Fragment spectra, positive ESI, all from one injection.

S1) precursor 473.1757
strong (>30%): 393.2090 [C16H34NaO9+ (loss of HPO3)] 473.1755 [C16H35NaO12P+ (precursor)]
medium (5-30%): 375.1986 [C16H32NaO8+ (loss of H3PO4)] 394.2123 455.1653 [C16H33NaO11P+ (loss of H2O)] 456.1771
weak (<5%): 287.1488 313.1665 331.1763 367.1159 376.2062 393.1620 395.2203 456.1196
Identity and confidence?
Ion C16H35NaO12P+, likely [M+Na]+ of C16H35O12P; structure open. Class: Organic phosphoric acids and derivatives. Elutes at 91 s.
Structure candidates for C16H35O12P [M+Na]+, most likely first: 0.19 O=P(O)(O)OCCOCCOCCOCCOCCOCCOCCOCCO (in silico) | 0.81 none of these

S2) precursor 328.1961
strong (>30%): 89.0602 [C4H9O2+] 133.0859 283.1747 [C12H27O7+ (loss of CH3NO)]
medium (5-30%): 90.0634 134.0892 177.1120 205.1068 284.1781 311.1696 [C13H27O8+ (loss of NH3)]
weak (<5%): 87.0445 117.0548 178.1154 195.1226 [C8H19O5+] 239.1489
What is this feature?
[M+NH4]+ of C13H26O8, probably O=COCCOCCOCCOCCOCCOCCO. Class: Carboxylic acids and derivatives. Elutes at 119 s.
Structure candidates for C13H26O8 [M+NH4]+, most likely first: 0.74 O=COCCOCCOCCOCCOCCOCCO | 0.26 none of these

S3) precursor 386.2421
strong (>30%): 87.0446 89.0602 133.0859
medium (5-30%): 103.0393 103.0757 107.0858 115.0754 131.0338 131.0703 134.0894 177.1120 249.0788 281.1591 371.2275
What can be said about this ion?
Low-mass fragments fit 107.0858 C8H11+, 103.0393 C4H7O3+, 89.0602 C4H9O2+, 87.0446 C4H7O2+. Formula: undetermined. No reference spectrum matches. Elutes at 135 s.

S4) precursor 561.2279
strong (>30%): 481.2615 [C20H42NaO11+ (loss of HPO3)] 561.2289 [C20H43NaO14P+ (precursor)]
medium (5-30%): 463.2509 [C20H40NaO10+ (loss of H3PO4)] 482.2647 543.2173 [C20H41NaO13P+ (loss of H2O)] 544.2203
weak (<5%): 375.1995 401.2124 419.2242 [C18H36NaO9+] 435.2188 437.2351 455.1646 464.2516 483.2678
Identity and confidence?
Ion C20H43NaO14P+, likely [M+Na]+ of C20H43O14P; structure open. Elutes at 110 s.
Structure candidates for C20H43O14P [M+Na]+, most likely first: 0.16 O=P(O)(O)OCCOCCOCCOCCOCCOCCOCCOCCOCCOCCO (in silico) | 0.84 none of these

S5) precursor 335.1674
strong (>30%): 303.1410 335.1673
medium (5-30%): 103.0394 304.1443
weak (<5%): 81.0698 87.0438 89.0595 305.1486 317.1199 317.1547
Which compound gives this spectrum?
Precursor loses CH4O to 303.1410. Formula candidates: C19H27O3S+ (score 0.73, explains 66%). Top candidate: [M+H]+ of C19H26O3S. If C19H27O3S+: peaks explained: 303.1410 C18H23O2S+, 103.0394 C4H7O3+. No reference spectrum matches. Elutes at 105 s.

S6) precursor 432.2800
strong (>30%): 89.0602 [C4H9O2+] 133.0859
medium (5-30%): 87.0445 [C4H7O2+] 90.0634 134.0891 177.1120 415.2532 [C18H39O10+ (loss of NH3)] 416.2573
weak (<5%): 107.0706 131.0702 175.0965 178.1151 221.1384 327.2001
Identity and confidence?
[M+NH4]+ of C18H38O10, probably Nonaethylene glycol, OCCOCCOCCOCCOCCOCCOCCOCCOCCO. Elutes at 135 s.
Structure candidates for C18H38O10 [M+NH4]+, most likely first: 0.88 Nonaethylene glycol, OCCOCCOCCOCCOCCOCCOCCOCCOCCO | 0.12 none of these

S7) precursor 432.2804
strong (>30%): 89.0602 [C4H9O2+] 133.0859
medium (5-30%): 87.0446 [C4H7O2+] 177.1120 415.2531 [C18H39O10+ (loss of NH3)] 416.2564
weak (<5%): 90.0634 131.0706 134.0893 178.1160 221.1380 283.1745 327.2000 371.2251
What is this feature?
[M+NH4]+ of C18H38O10, probably Nonaethylene glycol, OCCOCCOCCOCCOCCOCCOCCOCCOCCO. Elutes at 129 s.
Structure candidates for C18H38O10 [M+NH4]+, most likely first: 0.88 Nonaethylene glycol, OCCOCCOCCOCCOCCOCCOCCOCCOCCO | 0.12 none of these

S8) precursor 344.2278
strong (>30%): 89.0602 [C4H9O2+] 133.0859 327.2008 [C14H31O8+ (loss of NH3)]
medium (5-30%): 90.0634 134.0892 177.1120 328.2043
weak (<5%): 87.0445 131.0701 178.1152 195.1227 221.1381 239.1485 283.1745
What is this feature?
[M+NH4]+ of C14H30O8, probably heptaethylene glycol, OCCOCCOCCOCCOCCOCCOCCO. Elutes at 106 s.
Structure candidates for C14H30O8 [M+NH4]+, most likely first: 0.82 heptaethylene glycol, OCCOCCOCCOCCOCCOCCOCCO | 0.18 none of these

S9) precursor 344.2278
strong (>30%): 89.0602 [C4H9O2+] 133.0860 327.2009 [C14H31O8+ (loss of NH3)]
medium (5-30%): 90.0635 134.0892 177.1120 328.2045
weak (<5%): 87.0445 131.0704 178.1156 195.1224 221.1380 239.1488 283.1746
Annotation?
[M+NH4]+ of C14H30O8, probably heptaethylene glycol, OCCOCCOCCOCCOCCOCCOCCO. Elutes at 111 s.
Structure candidates for C14H30O8 [M+NH4]+, most likely first: 0.82 heptaethylene glycol, OCCOCCOCCOCCOCCOCCOCCO | 0.18 none of these

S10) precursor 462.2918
strong (>30%): 89.0602 [C4H9O2+] 133.0859
medium (5-30%): 87.0445 [C4H7O2+] 101.0601 [C5H9O2+] 103.0393 [C4H7O3+] 119.0704 [C5H11O3+] 131.0703 [C6H11O3+] 134.0892 161.1322 [C12H17+] 163.0963 [C7H15O4+] 177.1120 243.1048 445.2635 [C19H41O11+ (loss of NH3)] 446.2672
Annotation?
[M+NH4]+ of C19H40O11; a weak lead is OCCOCCOCCOCCOCCOCCOCCOCCOCCOCO or something close to it. Elutes at 121 s.
Structure candidates for C19H40O11 [M+NH4]+, most likely first: 0.08 OCCOCCOCCOCCOCCOCCOCCOCCOCC(O)CO (in silico) | 0.03 OCCOCCOCCOCCOCCOCCOCCOCCOCCOCO | 0.89 none of these

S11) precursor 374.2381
strong (>30%): 87.0446 [C4H7O2+]
medium (5-30%): 88.0479 89.0602 [C4H9O2+] 113.0599 [C6H9O2+] 131.0703 [C6H11O3+] 133.0859 175.0963 [C8H15O4+] 219.1225 307.1746 [C14H27O7+ (loss of CH9NO2)]
weak (<5%): 95.0495 103.0394 117.0913 177.1120 201.1120
Identity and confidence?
Best ion formula, uncertain: C15H36NO9+. Elutes at 110 s.
Structure candidates for C15H32O9 [M+NH4]+, most likely first: 0.41 COC(O)COCCOCCOCCOCCOCCOCCO | 0.59 none of these

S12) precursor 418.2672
strong (>30%): 87.0446 [C4H7O2+] 89.0602 [C4H9O2+] 133.0860
medium (5-30%): 81.0704 [C6H9+] 90.0635 101.0601 [C5H9O2+] 103.0394 [C4H7O3+] 119.0706 [C5H11O3+] 131.0704 [C6H11O3+] 134.0892 163.0962 [C7H15O4+] 177.1121 401.2377 [C17H37O10+ (loss of NH3)] 402.2415
Best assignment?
Best ion formula, uncertain: C17H40NO10+. A better scan would help confirm this. Elutes at 113 s.

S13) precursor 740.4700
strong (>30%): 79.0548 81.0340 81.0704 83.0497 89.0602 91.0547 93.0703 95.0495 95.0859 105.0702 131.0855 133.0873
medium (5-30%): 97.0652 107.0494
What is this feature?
Low-mass fragments fit 131.0855 C10H11+, 105.0702 C8H9+, 95.0859 C7H11+, 93.0703 C7H9+, 91.0547 C7H7+, 89.0602 C4H9O2+, 83.0497 C5H7O+, 81.0704 C6H9+, 81.0340 C5H5O+, 79.0548 C6H7+. Formula: undetermined. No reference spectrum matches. Elutes at 166 s.

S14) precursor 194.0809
strong (>30%): 76.0399 [C2H6NO2+] 89.0602 [C4H9O2+] 91.0547 [C7H7+] 135.0441 [C8H7O2+ (loss of C2H5NO)]
medium (5-30%): 92.0581 105.0338 [C7H5O+ (loss of C3H7NO2)] 107.0494 [C7H7O+ (loss of C3H5NO2)] 133.0860 136.0478 136.0753 [C8H10NO+ (loss of C2H2O2)] 170.9733 176.0704 [C10H10NO2+ (loss of H2O)]
weak (<5%): 113.9637 172.9534
What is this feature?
[M+H]+ of C10H11NO3; best candidate, uncertain: Phenylacetylglycine, O=C(O)CNC(=O)Cc1ccccc1. Elutes at 115 s.
Structure candidates for C10H11NO3 [M+H]+, most likely first: 0.68 Phenylacetylglycine, O=C(O)CNC(=O)Cc1ccccc1 | 0.32 none of these

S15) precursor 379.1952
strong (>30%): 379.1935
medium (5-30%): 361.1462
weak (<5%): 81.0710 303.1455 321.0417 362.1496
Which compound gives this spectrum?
Best ion formula, uncertain: C15H32NaO9+. Another ion of the same compound would help confirm this. Elutes at 102 s.

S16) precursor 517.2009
strong (>30%): 437.2350 [C18H38NaO10+ (loss of HPO3)] 517.2014 [C18H39NaO13P+ (precursor)]
medium (5-30%): 419.2242 [C18H36NaO9+ (loss of H3PO4)] 438.2386 499.1906 [C18H37NaO12P+ (loss of H2O)] 500.1949
weak (<5%): 331.1723 357.1878 375.1985 393.2097 411.1387 420.2277 435.2206 439.2376
Identity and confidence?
Ion C18H39NaO13P+, likely [M+Na]+ of C18H39O13P; structure open. Elutes at 104 s.
Structure candidates for C18H39O13P [M+Na]+, most likely first: 0.16 O=P(O)(O)OCCOCCOCCOCCOCCOCCOCCOCCOCCO (in silico) | 0.84 none of these

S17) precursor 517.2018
strong (>30%): 437.2352 [C18H38NaO10+ (loss of HPO3)] 517.2020 [C18H39NaO13P+ (precursor)]
medium (5-30%): 419.2239 [C18H36NaO9+ (loss of H3PO4)] 438.2386 499.1906 [C18H37NaO12P+ (loss of H2O)] 500.1932
weak (<5%): 287.1453 331.1712 349.1816 367.1125 375.1987 411.1406 420.2271 455.1675
Identity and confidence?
Ion C18H39NaO13P+, likely [M+Na]+ of C18H39O13P; structure open. Class: Organic phosphoric acids and derivatives. Elutes at 99 s.
Structure candidates for C18H39O13P [M+Na]+, most likely first: 0.16 O=P(O)(O)OCCOCCOCCOCCOCCOCCOCCOCCOCCO (in silico) | 0.84 none of these

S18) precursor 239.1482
strong (>30%): 87.0445 [C4H7O2+] 89.0602 [C4H9O2+] 133.0859
medium (5-30%): 81.0704 [C6H9+] 90.0635 103.0756 [C5H11O2+] 163.0963 [C7H15O4+ (loss of C3H8O2)] 194.9433 217.9594 239.1521 [C10H23O6+ (precursor)]
weak (<5%): 134.0910 151.0965 [C6H15O4+ (loss of C4H8O2)] 177.1146 181.0862
Identity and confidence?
[M+H]+ of C10H22O6; a weak lead is pentaethylene glycol, OCCOCCOCCOCCOCCO or something close to it. Class: Organooxygen compounds. Elutes at 94 s.
Structure candidates for C10H22O6 [M+H]+, most likely first: 0.49 pentaethylene glycol, OCCOCCOCCOCCOCCO | 0.05 2-[2-[1-[2-(2-hydroxyethoxy)ethoxy]ethoxy]ethoxy]ethanol, CC(OCCOCCO)OCCOCCO | 0.46 none of these

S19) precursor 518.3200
strong (>30%): 87.0445 [C4H7O2+] 89.0602 [C4H9O2+] 133.0859
medium (5-30%): 103.0393 [C4H7O3+] 131.0703 [C6H11O3+] 177.1119 415.2531 [C18H39O10+] 416.2563
weak (<5%): 90.0634 113.0601 134.0893 175.0963 [C8H15O4+] 221.1383 [C10H21O5+] 503.3055
Identity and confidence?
Ion C22H48NO12+, likely [M+NH4]+ of C22H44O12; structure open. Elutes at 149 s.
Structure candidates, most likely first: 0.23 COC(=O)CCOCCOCCOCCOCCOCCOCCOCCOCCOCCO as [M+NH4]+ | 0.22 NOCCOCCOCCOCCOCCOCCOCCOCCOCCOCCOCCO as [M+H]+ | 0.55 none of these

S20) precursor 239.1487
strong (>30%): 89.0602 [C4H9O2+] 133.0859
medium (5-30%): 87.0446 [C4H7O2+] 194.9435 217.9593 239.1521 [C10H23O6+ (precursor)]
weak (<5%): 81.0704 [C6H9+] 90.0636 107.0706 134.0893 151.0965 158.0810 177.1120 195.1226
Best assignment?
[M+H]+ of C10H22O6; best candidate, uncertain: pentaethylene glycol, OCCOCCOCCOCCOCCO. Elutes at 99 s.
Structure candidates for C10H22O6 [M+H]+, most likely first: 0.55 pentaethylene glycol, OCCOCCOCCOCCOCCO | 0.45 none of these

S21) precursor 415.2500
strong (>30%): 89.0602 [C4H9O2+] 133.0859
medium (5-30%): 87.0445 [C4H7O2+] 117.0912 [C6H13O2+] 131.0703 [C6H11O3+] 177.1119 399.2587
weak (<5%): 90.0634 107.0705 115.0755 134.0892 175.0963 [C8H15O4+] 283.1746 327.2009 [C14H31O8+ (loss of C4H8O2)]
Which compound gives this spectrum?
[M+H]+ of C18H38O10, probably Nonaethylene glycol, OCCOCCOCCOCCOCCOCCOCCOCCOCCO. Elutes at 148 s.
Structure candidates for C18H38O10 [M+H]+, most likely first: 0.76 Nonaethylene glycol, OCCOCCOCCOCCOCCOCCOCCOCCOCCO | 0.24 none of these

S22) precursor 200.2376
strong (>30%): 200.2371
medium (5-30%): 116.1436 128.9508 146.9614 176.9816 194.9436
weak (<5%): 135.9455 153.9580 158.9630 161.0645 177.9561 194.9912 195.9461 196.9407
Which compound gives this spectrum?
Reads as inorganic or metal-containing ion. Elutes at 93 s.

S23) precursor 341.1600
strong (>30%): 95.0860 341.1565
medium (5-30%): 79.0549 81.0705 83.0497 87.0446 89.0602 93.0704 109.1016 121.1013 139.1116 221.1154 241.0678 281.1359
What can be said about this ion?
Low-mass fragments fit 121.1013 C9H13+, 109.1016 C8H13+, 95.0860 C7H11+, 93.0704 C7H9+, 89.0602 C4H9O2+, 87.0446 C4H7O2+, 83.0497 C5H7O+, 81.0705 C6H9+, 79.0549 C6H7+. Formula: undetermined. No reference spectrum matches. Elutes at 206 s.

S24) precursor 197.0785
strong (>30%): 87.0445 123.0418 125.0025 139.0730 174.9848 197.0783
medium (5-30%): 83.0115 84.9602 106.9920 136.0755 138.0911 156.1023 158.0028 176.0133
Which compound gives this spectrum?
Ion C8H14NaO4+, likely [M+Na]+ of C8H14O4; structure open. Elutes at 100 s.

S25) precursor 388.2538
strong (>30%): 89.0602 [C4H9O2+] 133.0859
medium (5-30%): 87.0446 [C4H7O2+] 134.0893 177.1120 371.2271 [C16H35O9+ (loss of NH3)] 372.2305
weak (<5%): 90.0635 131.0701 178.1153 221.1382 239.1489 283.1750 327.2010
Annotation?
[M+NH4]+ of C16H34O9, probably Octaethylene glycol, OCCOCCOCCOCCOCCOCCOCCOCCO. Elutes at 124 s.
Structure candidates for C16H34O9 [M+NH4]+, most likely first: 0.90 Octaethylene glycol, OCCOCCOCCOCCOCCOCCOCCOCCO | 0.10 none of these

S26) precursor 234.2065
strong (>30%): 186.1850 [C11H24NO+ (loss of CH4O2)] 234.2059 [C12H28NO3+ (precursor)]
medium (5-30%): 122.0812 [C4H12NO3+] 187.1884
weak (<5%): 86.0605 88.0761 [C4H10NO+] 104.0709 118.0863 [C5H12NO2+] 216.1953 [C12H26NO2+ (loss of H2O)]
What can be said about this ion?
[M+H]+ of C12H27NO3; best candidate, uncertain: N,N-bis(2-hydroxyethyl)octan-1-amine oxide, CCCCCCCC[N+]([O-])(CCO)CCO. Elutes at 186 s.
Structure candidates for C12H27NO3 [M+H]+, most likely first: 0.54 N,N-bis(2-hydroxyethyl)octan-1-amine oxide, CCCCCCCC[N+]([O-])(CCO)CCO | 0.04 CCCCC(CC)C[N+]([O-])(CCO)CCO (in silico) | 0.42 none of these

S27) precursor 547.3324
strong (>30%): 89.0602 [C4H9O2+] 133.0859
medium (5-30%): 87.0446 [C4H7O2+] 90.0635 177.1120
weak (<5%): 107.0706 117.0910 131.0703 134.0893 175.0961 178.1154 221.1383
Which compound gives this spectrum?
[M+H]+ of C24H50O13, probably dodecaethylene glycol, OCCOCCOCCOCCOCCOCCOCCOCCOCCOCCOCCOCCO. Elutes at 143 s.
Structure candidates for C24H50O13 [M+H]+, most likely first: 0.84 dodecaethylene glycol, OCCOCCOCCOCCOCCOCCOCCOCCOCCOCCOCCOCCO | 0.16 none of these

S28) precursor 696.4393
strong (>30%): 81.0340 [C5H5O+] 89.0602 [C4H9O2+] 133.0859
medium (5-30%): 79.0548 [C6H7+] 81.0704 [C6H9+] 83.0496 [C5H7O+] 87.0445 [C4H7O2+] 91.0546 [C7H7+] 93.0702 [C7H9+] 95.0495 [C6H7O+] 95.0859 [C7H11+] 105.0701 [C8H9+] 131.0854 [C10H11+] 177.1118
Annotation?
[M+NH4]+ of C30H62O16; best candidate, uncertain: HO-PEG15-OH, OCCOCCOCCOCCOCCOCCOCCOCCOCCOCCOCCOCCOCCOCCOCCO. Elutes at 161 s.
Structure candidates for C30H62O16 [M+NH4]+, most likely first: 0.57 HO-PEG15-OH, OCCOCCOCCOCCOCCOCCOCCOCCOCCOCCOCCOCCOCCOCCOCCO | 0.43 none of these

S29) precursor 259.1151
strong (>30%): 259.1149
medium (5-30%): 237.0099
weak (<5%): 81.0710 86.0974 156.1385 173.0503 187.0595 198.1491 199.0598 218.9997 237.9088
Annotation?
Low-mass fragments fit 81.0710 C6H9+. Formula: undetermined. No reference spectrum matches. Elutes at 101 s.

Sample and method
Sample origin: Homo sapiens
MS platform: Q Exactive
Preparation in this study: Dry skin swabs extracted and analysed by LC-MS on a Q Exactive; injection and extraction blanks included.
Time: 4 days since placement
Material: skin swab, left hip (dry swab)
Clinical group: pre rupture
Data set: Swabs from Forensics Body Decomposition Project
Keywords: Corpse, Swab, Decomposition
